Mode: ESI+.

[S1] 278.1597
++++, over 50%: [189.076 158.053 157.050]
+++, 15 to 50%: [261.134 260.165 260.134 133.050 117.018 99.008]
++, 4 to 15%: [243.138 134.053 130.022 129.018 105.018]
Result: Precursor loses NH3 to 261.134. Composition C12H24NO6+; not identified further. A better scan would help confirm this. Eluted at 410 s.

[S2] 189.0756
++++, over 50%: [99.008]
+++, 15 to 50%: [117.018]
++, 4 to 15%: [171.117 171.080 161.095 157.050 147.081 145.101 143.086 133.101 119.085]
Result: Fragments: 157.050 C7H9O4+, 117.018 C4H5O4+, 99.008 C4H3O3+. Likely formula C8H12O5 ([M+H]+, ion C8H13O5+). Eluted at 411 s.

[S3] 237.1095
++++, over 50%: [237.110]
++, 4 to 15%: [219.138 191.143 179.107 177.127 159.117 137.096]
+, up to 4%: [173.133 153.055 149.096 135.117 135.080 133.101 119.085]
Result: Peaks explained: 179.107 C11H15O2+, 137.096 C9H13O+, 119.085 C9H11+. Ion formula probably C11H18NaO4+. Eluted at 414 s.

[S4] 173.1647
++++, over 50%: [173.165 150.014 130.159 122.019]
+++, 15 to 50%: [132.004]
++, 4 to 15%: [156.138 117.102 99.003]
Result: Precursor loses HNCO to 130.159, C4H8 to 117.102. Composition C9H21N2O+; not identified further. Much of the strong signal is not assigned to this ion. Eluted at 434 s.

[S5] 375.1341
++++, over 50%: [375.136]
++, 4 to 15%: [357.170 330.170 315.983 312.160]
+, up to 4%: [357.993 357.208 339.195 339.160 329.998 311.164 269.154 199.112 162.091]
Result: Formula: undetermined. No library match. Eluted at 400 s.

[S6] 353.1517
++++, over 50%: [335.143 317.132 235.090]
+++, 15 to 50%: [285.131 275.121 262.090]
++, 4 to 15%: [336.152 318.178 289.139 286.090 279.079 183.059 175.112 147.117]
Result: Precursor loses C3H9NO2 to 262.090. Small ions: 147.117 C11H15+. Candidate ion formulas, none certain: C17H25N2O4S+, score 0.35. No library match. Eluted at 400 s.

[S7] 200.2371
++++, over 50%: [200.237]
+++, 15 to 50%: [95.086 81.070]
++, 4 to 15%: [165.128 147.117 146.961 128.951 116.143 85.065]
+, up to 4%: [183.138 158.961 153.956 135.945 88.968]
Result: Ion formula probably C13H30N+. Eluted at 463 s.

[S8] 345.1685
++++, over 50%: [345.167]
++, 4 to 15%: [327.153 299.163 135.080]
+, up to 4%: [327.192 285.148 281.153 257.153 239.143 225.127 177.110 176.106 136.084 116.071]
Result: Precursor loses CH2O2 to 299.163, C2H4O2 to 285.148, CH2O2 + H2O to 281.153. Small ions: 116.071 C5H10NO2+. Formula: undetermined. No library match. Eluted at 440 s.

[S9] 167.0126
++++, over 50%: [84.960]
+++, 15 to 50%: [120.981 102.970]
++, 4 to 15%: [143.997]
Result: Likely inorganic or metal-containing ion. Eluted at 438 s.

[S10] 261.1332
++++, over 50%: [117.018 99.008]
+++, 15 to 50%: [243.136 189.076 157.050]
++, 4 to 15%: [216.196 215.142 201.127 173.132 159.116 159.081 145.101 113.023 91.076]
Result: Likely formula C12H20O6 ([M+H]+, ion C12H21O6+). Eluted at 411 s.

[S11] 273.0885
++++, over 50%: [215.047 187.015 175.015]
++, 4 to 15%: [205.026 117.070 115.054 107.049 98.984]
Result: Peaks explained: 215.047 C9H12O4P+, 187.015 C7H8O4P+. Ion formula probably C12H18O5P+. Eluted at 429 s.

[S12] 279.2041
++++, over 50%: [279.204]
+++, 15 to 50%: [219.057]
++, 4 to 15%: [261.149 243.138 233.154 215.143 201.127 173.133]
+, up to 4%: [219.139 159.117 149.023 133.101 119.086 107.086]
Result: Composition C14H28N2NaO2+; not identified further. Another ion of the same compound would help confirm this. Eluted at 419 s.

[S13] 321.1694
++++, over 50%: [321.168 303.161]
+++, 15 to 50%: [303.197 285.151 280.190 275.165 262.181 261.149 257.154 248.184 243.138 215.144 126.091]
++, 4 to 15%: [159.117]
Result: Precursor loses CH2O2 to 275.165, C2H4O2 to 261.149, CH2O2 + H2O to 257.154, C6H10O5 to 159.117. Main product ions: 275.165 C17H23O3+, 257.154 C17H21O2+, 243.138 C16H19O2+, 215.144 C15H19O+. Likely formula C18H24O5 ([M+H]+, ion C18H25O5+). Eluted at 441 s.

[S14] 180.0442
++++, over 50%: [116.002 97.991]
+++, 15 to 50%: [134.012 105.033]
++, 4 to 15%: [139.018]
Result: Likely calcium adduct ion: CaC6H10N3O+. Eluted at 453 s.

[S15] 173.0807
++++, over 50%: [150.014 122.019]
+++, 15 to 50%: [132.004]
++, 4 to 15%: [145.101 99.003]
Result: Ion formula probably C8H13O4+. Another ion of the same compound would help confirm this. Much of the strong signal is not assigned to this ion. Eluted at 401 s.

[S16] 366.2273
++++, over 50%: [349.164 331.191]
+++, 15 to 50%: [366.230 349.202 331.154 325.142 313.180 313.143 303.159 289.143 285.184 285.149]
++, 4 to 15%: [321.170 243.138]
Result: Precursor loses NH3 to 349.202, H2O + NH3 to 331.191, C2H7N to 321.170. Fragments: 349.202 C20H29O5+, 331.191 C20H27O4+, 313.180 C20H25O3+, 303.159 C18H23O4+, 285.184 C19H25O2+, 285.149 C18H21O3+. Likely formula C20H28O5 ([M+NH4]+, ion C20H32NO5+). Eluted at 423 s.

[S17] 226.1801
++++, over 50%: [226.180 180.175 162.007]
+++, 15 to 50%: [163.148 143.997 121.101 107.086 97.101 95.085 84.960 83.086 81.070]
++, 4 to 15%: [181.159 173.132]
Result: Precursor loses CH3NO to 181.159, CH2O2 to 180.175. Ion formula probably C13H24NO2+. Eluted at 445 s.

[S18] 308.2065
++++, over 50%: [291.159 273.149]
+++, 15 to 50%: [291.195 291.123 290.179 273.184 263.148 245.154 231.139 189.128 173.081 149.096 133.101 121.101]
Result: Precursor loses C2H7N to 263.148. Formula: undetermined. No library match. Eluted at 401 s.

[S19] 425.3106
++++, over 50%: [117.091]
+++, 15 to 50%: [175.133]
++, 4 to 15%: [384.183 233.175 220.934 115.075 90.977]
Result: [M+H]+ of C21H44O8; best candidate, uncertain: PPG (7), CC(O)COC(C)COC(C)COC(C)COC(C)COC(C)COC(C)CO. Likely class: Organooxygen compounds. Eluted at 421 s.
Possible structures for C21H44O8 [M+H]+ (probability): 62% PPG (7), CC(O)COC(C)COC(C)COC(C)COC(C)COC(C)COC(C)CO; 38% something else

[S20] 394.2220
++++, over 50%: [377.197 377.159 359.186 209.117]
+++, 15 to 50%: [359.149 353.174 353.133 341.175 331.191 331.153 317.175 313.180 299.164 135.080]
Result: Precursor loses NH3 to 377.197, H2O + NH3 to 359.186. Candidate ion formulas, none certain: C21H32NO6+, score 0.83. The first would be C21H28O6 as [M+NH4]+. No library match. Eluted at 403 s.

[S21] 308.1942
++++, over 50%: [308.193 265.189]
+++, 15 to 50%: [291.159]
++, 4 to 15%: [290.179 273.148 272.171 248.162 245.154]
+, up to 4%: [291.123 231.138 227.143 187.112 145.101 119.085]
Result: Precursor loses HNCO to 265.189. Formula: undetermined. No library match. Eluted at 416 s.

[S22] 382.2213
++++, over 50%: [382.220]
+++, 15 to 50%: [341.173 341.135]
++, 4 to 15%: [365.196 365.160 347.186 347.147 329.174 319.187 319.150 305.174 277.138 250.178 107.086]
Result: Precursor loses NH3 to 365.196, C5H8O4 to 250.178. Composition C20H32NO6+; not identified further. A better scan would help confirm this. Eluted at 441 s.

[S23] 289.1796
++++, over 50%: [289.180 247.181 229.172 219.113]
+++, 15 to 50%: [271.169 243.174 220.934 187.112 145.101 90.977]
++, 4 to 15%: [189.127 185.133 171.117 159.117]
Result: Precursor loses H2O to 271.169, CH2O2 to 243.174. Peaks explained: 271.169 C18H23O2+, 243.174 C17H23O+, 145.101 C11H13+. Ion formula probably C18H25O3+. Eluted at 433 s.

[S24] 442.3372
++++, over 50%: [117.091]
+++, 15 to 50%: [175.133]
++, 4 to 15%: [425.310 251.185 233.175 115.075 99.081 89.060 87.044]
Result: Precursor loses NH3 to 425.310. Fragment formulas: 233.175 C12H25O4+, 175.133 C9H19O3+, 117.091 C6H13O2+. Likely PPG (7), CC(O)COC(C)COC(C)COC(C)COC(C)COC(C)COC(C)CO (C21H44O8, [M+NH4]+). Likely class: Organooxygen compounds. Eluted at 426 s.
Possible structures for C21H44O8 [M+NH4]+ (probability): 76% PPG (7), CC(O)COC(C)COC(C)COC(C)COC(C)COC(C)COC(C)CO; 4% CC(O)COCC(C)OCC(C)OCC(C)OCC(C)OCC(C)OCC(C)O; 20% something else

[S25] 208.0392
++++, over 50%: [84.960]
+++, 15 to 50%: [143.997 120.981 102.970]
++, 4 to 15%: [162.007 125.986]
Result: Likely calcium adduct ion: CaC7H10N3O2+. Eluted at 446 s.

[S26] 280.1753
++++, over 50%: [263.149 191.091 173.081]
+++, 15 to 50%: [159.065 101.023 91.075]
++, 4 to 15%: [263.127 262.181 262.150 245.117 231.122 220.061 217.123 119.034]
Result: Precursor loses NH3 to 263.149. Likely formula C12H22O6 ([M+NH4]+, ion C12H26NO6+). Eluted at 401 s.
Possible structures for C12H22O6 [M+NH4]+ (probability): 15% bis(2-methoxypropyl) butanedioate, COC(C)COC(=O)CCC(=O)OCC(C)OC; 13% bis(3-methoxypropyl) butanedioate, COCCCOC(=O)CCC(=O)OCCCOC (in silico); 3% bis(2-methoxypropyl) 2-methylpropanedioate, COC(C)COC(=O)C(C)C(=O)OCC(C)OC; 3% bis(1-methoxypropan-2-yl) butanedioate, COCC(C)OC(=O)CCC(=O)OC(C)COC (in silico); 66% something else

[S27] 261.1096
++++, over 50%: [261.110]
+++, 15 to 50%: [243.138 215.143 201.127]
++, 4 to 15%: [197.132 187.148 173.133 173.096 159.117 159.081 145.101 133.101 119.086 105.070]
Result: Main product ions: 173.096 C12H13O+, 159.117 C12H15+, 159.081 C11H11O+. Likely formula C13H18O4 ([M+Na]+, ion C13H18NaO4+). Eluted at 432 s.

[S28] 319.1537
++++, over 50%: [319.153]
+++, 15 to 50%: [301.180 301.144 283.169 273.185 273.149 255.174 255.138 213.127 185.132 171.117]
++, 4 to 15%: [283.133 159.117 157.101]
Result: Precursor loses H2O to 301.144, 2 H2O to 283.133, CH2O2 to 273.149, CH2O2 + H2O to 255.138. Composition C18H23O5+; not identified further. Eluted at 413 s.

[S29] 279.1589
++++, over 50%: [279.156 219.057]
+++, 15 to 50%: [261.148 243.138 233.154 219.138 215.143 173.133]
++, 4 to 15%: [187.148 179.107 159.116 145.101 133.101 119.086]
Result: Precursor loses H2O to 261.148, CH2O2 to 233.154, C2H4O2 to 219.138, CH2O2 + H2O to 215.143. Likely formula C16H22O4 ([M+H]+, ion C16H23O4+). Eluted at 438 s.

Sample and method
Source given for the study: environmental samples
Mass spectrometer: Q Exactive
Study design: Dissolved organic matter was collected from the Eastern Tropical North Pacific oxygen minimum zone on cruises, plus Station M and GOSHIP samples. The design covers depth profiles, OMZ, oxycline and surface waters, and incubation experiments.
Extract: solid phase extraction (PPL), methanol
Material: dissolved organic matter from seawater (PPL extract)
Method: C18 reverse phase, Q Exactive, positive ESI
Title: Lab ETNP 2017 and 2018
Tags: DOM, marine metabolomes
